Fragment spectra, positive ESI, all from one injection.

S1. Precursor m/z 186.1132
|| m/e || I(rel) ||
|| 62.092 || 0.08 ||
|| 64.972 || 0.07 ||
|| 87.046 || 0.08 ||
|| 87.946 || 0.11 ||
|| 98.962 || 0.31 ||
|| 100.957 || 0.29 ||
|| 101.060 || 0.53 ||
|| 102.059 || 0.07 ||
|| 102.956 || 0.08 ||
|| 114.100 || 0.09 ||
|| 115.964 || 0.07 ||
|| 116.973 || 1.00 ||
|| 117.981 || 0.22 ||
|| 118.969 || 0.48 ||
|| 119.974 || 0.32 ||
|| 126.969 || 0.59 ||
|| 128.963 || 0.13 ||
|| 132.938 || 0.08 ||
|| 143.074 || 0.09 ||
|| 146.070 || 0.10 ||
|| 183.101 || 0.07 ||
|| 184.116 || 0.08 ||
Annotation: Best ion formula, uncertain: C9H16NO3+. The call may need more than this one scan. Some main peaks are unassigned, so the spectrum may be mixed. Retention time: 691 s.

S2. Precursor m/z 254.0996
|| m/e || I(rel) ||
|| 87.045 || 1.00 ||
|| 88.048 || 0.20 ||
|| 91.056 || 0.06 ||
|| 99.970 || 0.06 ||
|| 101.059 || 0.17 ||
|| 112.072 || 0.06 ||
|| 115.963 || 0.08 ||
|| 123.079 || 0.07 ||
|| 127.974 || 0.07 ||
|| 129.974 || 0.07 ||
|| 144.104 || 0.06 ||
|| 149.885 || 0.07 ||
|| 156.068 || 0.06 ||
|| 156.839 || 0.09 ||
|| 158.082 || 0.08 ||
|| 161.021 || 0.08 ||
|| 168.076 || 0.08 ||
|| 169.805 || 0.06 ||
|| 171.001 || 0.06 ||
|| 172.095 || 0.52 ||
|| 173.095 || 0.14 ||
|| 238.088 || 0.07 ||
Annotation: Ion C10H17NNaO5+, likely [M+Na]+ of C10H17NO5; structure open. Class: Carboxylic acids and derivatives. This scan alone may not settle the call. Retention time: 650 s.
Candidates for C10H17NO5 [M+Na]+, with the chance of each: 2-[acetyl(2-acetyloxyethyl)amino]ethyl acetate, CC(=O)OCCN(CCOC(C)=O)C(C)=O (0.37); other (0.63)
Annotated peaks: 87.045 C4H7O2+ (loss of C6H10NNaO3); 91.056 C7H7+ (loss of C3H10NNaO5); 101.059 C5H9O2+ (loss of C5H8NNaO3); 112.072 C4H11NNaO+ (loss of C6H6O4); 129.974 CHNNaO5+ (loss of C9H16); 144.104 C7H14NO2+ (loss of C3H3NaO3); 158.082 C7H12NO3+ (loss of C3H5NaO2)

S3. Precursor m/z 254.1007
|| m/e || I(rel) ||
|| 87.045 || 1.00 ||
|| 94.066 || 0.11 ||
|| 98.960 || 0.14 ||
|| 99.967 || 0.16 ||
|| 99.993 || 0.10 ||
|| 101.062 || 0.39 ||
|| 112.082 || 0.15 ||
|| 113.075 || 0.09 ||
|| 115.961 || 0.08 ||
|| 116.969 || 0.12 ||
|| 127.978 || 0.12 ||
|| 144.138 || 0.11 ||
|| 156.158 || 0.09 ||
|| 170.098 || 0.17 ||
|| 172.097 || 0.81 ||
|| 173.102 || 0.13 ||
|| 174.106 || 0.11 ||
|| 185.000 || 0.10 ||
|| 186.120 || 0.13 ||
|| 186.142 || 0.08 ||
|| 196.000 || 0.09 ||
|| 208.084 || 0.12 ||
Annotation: Best ion formula, uncertain: C10H17NNaO5+. This scan alone may not settle the call. Retention time: 683 s.

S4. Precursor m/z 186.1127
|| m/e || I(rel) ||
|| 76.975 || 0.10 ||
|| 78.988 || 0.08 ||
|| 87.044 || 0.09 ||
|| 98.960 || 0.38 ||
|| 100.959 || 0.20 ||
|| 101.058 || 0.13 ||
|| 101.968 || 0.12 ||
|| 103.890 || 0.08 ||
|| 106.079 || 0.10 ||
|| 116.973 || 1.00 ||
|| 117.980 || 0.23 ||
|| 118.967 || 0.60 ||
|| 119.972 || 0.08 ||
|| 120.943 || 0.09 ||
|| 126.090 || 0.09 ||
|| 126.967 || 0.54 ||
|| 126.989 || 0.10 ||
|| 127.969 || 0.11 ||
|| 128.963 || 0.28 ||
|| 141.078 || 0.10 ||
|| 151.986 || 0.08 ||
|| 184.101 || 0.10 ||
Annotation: Best ion formula, uncertain: C9H16NO3+. The call may need more than this one scan. Some main peaks are unassigned, so the spectrum may be mixed. Retention time: 659 s.

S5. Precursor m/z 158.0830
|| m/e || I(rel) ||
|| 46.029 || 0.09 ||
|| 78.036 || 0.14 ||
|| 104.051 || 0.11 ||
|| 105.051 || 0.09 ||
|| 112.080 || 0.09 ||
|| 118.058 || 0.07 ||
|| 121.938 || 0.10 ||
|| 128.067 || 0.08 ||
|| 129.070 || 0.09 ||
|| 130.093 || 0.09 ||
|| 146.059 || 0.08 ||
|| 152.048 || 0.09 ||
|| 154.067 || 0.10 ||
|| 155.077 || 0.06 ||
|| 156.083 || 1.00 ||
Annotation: Best ion formula, uncertain: C7H12NO3+. This scan alone may not settle the call. Some main peaks are unassigned, so the spectrum may be mixed. Retention time: 740 s.

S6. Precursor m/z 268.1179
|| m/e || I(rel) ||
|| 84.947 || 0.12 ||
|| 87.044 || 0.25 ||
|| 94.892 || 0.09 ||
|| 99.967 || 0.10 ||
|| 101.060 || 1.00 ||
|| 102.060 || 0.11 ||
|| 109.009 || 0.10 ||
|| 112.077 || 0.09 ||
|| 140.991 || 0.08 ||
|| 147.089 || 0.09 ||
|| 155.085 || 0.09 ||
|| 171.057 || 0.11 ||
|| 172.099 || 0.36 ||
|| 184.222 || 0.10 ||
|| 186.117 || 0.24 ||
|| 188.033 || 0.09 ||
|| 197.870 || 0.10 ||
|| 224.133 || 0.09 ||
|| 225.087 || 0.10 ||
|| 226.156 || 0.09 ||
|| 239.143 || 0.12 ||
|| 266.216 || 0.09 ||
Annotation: Best ion formula, uncertain: C13H18NO5+. Retention time: 724 s.
Annotated peaks: 87.044 C4H7O2+ (loss of C9H11NO3); 101.060 C5H9O2+ (loss of C8H9NO3); 112.077 C6H10NO+ (loss of C7H8O4); 155.085 C12H11+ (loss of CH7NO5); 172.099 C8H14NO3+ (loss of C5H4O2); 188.033 C10H6NO3+ (loss of C3H12O2)

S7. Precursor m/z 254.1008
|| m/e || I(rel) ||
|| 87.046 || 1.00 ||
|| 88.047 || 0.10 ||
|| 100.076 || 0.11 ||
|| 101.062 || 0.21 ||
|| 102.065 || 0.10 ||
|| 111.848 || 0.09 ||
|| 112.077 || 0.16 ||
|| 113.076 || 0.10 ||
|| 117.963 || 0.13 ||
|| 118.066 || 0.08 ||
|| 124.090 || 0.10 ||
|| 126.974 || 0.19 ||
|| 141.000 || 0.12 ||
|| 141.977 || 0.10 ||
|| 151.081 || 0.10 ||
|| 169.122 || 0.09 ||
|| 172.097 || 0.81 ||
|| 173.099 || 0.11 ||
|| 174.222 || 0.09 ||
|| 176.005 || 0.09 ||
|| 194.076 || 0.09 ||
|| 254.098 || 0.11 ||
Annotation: [M+Na]+ of C10H17NO5; best candidate, uncertain: 2-[acetyl(2-acetyloxyethyl)amino]ethyl acetate, CC(=O)OCCN(CCOC(C)=O)C(C)=O. This scan alone may not settle the call. Retention time: 713 s.
Candidates for C10H17NO5 [M+Na]+, with the chance of each: 2-[acetyl(2-acetyloxyethyl)amino]ethyl acetate, CC(=O)OCCN(CCOC(C)=O)C(C)=O (0.59); other (0.41)
Annotated peaks: 87.046 C4H7O2+ (loss of C6H10NNaO3); 100.076 C5H10NO+ (loss of C5H7NaO4); 112.077 C6H10NO+ (loss of C4H7NaO4); 118.066 C8H8N+ (loss of C2H9NaO5); 141.977 C2HNNaO5+ (loss of C8H16); 254.098 C10H17NNaO5+ (precursor)

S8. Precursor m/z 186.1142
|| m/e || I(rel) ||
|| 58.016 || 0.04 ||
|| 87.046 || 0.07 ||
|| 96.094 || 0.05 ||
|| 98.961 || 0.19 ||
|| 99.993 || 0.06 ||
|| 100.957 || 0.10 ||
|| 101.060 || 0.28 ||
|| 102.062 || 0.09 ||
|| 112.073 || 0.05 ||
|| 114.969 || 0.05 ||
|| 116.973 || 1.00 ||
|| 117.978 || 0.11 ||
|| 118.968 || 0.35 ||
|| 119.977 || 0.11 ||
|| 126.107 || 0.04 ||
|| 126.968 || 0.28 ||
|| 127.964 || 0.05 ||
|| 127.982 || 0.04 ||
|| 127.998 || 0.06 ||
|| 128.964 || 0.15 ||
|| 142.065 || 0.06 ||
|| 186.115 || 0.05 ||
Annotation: Best ion formula, uncertain: C9H16NO3+. The call may need more than this one scan. Some main peaks are unassigned, so the spectrum may be mixed. Retention time: 723 s.

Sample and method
Mass spectrometer: maXis
Sample metadata: run type: blank
Data set: Cave Bacteria Metabolic Profiling
